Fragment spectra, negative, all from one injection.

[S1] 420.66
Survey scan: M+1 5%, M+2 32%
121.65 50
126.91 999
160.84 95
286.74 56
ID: Likely inorganic or metal-containing ion. A better scan would help confirm this. Retention time: 379 s.

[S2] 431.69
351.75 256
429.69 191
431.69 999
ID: Likely inorganic or metal-containing ion. A better scan would help confirm this. Retention time: 508 s.

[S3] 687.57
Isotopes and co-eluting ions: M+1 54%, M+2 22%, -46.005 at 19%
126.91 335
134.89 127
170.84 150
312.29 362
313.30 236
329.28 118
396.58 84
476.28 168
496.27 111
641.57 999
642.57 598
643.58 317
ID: Best ion formula, uncertain: C40H79O8-. A better scan would help confirm this. Retention time: 628 s.

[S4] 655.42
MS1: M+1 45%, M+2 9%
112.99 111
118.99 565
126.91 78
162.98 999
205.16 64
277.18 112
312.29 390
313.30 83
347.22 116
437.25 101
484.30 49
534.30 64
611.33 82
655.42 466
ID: Best ion formula, uncertain: C39H59O8-. This spectrum alone may not be enough to confirm it. Retention time: 649 s.

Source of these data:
Sample origin: Asparagopsis taxiformis
Instrument: Bruker timsTOF
Material: gametophyte thalli
Time: Winter
Sampling year: 2023
Run details: site: Shikmona; chromatography: Reversed phase; Phenomenex Kinetex C18 (50 x 2.1mm,1.7um); month: 2
Data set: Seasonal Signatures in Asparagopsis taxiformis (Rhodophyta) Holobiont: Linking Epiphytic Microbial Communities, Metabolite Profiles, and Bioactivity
